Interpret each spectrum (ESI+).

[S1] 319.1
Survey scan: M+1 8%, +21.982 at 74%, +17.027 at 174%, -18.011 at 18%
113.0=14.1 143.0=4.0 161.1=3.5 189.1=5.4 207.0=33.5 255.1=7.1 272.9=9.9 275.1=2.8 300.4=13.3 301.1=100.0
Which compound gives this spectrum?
Ion formula probably C12H15O10+. The call may need more than this one scan. RT = 16.9 min CE 35.

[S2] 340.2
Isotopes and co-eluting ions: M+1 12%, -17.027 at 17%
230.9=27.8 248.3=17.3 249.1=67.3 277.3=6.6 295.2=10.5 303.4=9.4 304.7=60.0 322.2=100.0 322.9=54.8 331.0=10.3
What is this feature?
Ion formula probably C13H26NO9+. The call may need more than this one scan. RT = 18.1 min CE 35.

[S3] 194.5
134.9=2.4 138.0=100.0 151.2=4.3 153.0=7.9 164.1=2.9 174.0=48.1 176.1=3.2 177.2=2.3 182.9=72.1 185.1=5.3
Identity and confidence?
Reads as multiply charged ion. This ion alone may not settle the call. (p = 0.90) The spectrum may be mixed. RT = 17.5 min CE 35.

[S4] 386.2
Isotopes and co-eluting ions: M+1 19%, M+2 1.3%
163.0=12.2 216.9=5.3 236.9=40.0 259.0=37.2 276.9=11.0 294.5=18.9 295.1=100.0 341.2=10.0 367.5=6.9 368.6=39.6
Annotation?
Ion formula probably C15H32NO10+. The call may need more than this one scan. RT = 17.0 min CE 35.

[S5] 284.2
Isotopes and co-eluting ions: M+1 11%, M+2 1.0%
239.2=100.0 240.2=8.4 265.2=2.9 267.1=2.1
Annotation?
Ion formula probably C12H30NO6+. The call may need more than this one scan. RT = 16.8 min CE 35.

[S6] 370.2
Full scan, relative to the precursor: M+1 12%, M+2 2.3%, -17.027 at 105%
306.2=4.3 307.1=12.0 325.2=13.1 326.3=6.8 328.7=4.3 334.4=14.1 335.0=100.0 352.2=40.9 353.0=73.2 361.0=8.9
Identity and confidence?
Ion formula probably C14H28NO10+. The call may need more than this one scan. RT = 16.8 min CE 35.

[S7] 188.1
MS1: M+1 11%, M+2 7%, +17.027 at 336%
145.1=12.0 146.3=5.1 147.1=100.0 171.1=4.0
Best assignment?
Ion formula probably C11H10NO2+. The call may need more than this one scan. RT = 17.7 min CE 35.

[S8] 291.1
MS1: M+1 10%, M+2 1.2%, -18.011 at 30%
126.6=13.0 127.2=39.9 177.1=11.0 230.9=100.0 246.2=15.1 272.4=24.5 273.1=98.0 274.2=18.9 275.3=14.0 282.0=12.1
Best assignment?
Ion formula probably C12H19O8+. The call may need more than this one scan. RT = 17.3 min CE 35.

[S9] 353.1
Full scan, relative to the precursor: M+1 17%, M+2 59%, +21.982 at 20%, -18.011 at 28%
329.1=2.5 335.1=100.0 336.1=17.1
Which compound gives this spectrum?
Ion formula probably C16H21N2O7+. The call may need more than this one scan. (p = 0.64). RT = 17.2 min CE 35.

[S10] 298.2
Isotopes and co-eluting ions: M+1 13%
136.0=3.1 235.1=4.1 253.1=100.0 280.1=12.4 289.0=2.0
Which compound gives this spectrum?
Ion formula probably C12H28NO7+. The call may need more than this one scan. RT = 17.1 min CE 35.

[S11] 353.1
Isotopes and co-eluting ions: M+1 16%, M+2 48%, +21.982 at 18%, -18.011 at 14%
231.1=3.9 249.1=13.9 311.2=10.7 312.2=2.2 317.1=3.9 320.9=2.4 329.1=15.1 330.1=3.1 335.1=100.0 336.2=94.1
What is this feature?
Ion formula probably C16H21N2O7+. The call may need more than this one scan. RT = 17.9 min CE 35.

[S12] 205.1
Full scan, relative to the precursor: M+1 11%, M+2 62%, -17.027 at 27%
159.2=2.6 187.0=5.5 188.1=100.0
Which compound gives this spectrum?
Ion formula probably C11H13N2O2+. The call may need more than this one scan. RT = 18.0 min CE 35.

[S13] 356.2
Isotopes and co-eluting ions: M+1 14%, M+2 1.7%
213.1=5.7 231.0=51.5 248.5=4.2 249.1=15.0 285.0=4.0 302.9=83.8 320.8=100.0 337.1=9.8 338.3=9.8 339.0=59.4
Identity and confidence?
Ion formula probably C13H26NO10+. The call may need more than this one scan. RT = 17.5 min CE 35.

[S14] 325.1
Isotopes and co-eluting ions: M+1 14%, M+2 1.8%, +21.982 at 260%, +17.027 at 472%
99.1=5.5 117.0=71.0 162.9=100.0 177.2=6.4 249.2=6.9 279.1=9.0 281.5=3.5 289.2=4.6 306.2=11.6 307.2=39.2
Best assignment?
Ion formula probably C13H25O9+. The call may need more than this one scan. RT = 16.9 min CE 35.

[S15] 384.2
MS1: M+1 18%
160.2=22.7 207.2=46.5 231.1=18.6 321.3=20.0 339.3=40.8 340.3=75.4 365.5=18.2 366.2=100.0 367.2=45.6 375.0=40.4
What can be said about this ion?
Ion formula probably C15H30NO10+. The call may need more than this one scan. RT = 17.5 min CE 35.

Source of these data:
Listed for the study as a whole: Medicago truncatula, blank sample
MS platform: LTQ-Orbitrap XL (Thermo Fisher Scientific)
Sample metadata: treatment: 15N-labeled; tissue: shoot; organism: Medicago truncatula; cultivar: Jemalong A17
Study: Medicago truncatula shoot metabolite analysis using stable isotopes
